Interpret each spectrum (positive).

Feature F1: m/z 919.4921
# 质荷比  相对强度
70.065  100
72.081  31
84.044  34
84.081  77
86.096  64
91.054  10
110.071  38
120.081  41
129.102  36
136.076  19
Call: Small ions: 136.076 C8H10NO+, 129.102 C6H13N2O+, 120.081 C8H10N+, 110.071 C5H8N3+, 91.054 C7H7+, 86.096 C5H12N+, 84.081 C5H10N+, 84.044 C4H6NO+, 72.081 C4H10N+, 70.065 C4H8N+. No formula scored well. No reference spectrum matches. Elutes at 5.8 min.

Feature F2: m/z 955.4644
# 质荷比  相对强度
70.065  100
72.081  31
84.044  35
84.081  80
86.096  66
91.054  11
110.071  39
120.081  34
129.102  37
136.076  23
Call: Small ions: 136.076 C8H10NO+, 129.102 C6H13N2O+, 120.081 C8H10N+, 110.071 C5H8N3+, 91.054 C7H7+, 86.096 C5H12N+, 84.081 C5H10N+, 84.044 C4H6NO+, 72.081 C4H10N+, 70.065 C4H8N+. No formula scored well. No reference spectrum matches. Elutes at 5.9 min.

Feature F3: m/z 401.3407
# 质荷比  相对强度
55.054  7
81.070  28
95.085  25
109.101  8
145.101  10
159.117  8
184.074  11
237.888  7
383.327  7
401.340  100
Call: Small ions: 145.101 C11H13+, 109.101 C8H13+, 95.085 C7H11+, 81.070 C6H9+, 55.054 C4H7+. No formula scored well. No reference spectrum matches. Elutes at 5.4 min.

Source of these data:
Sample origin: Mus musculus
Mass spectrometer: Q Exactive
Health: Chagas disease (infected)
Stomach position: left
Method: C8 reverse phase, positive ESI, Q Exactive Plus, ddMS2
Material: stomach tissue
Time: 12 days
Dataset: Mice GIMap Stomach Positive
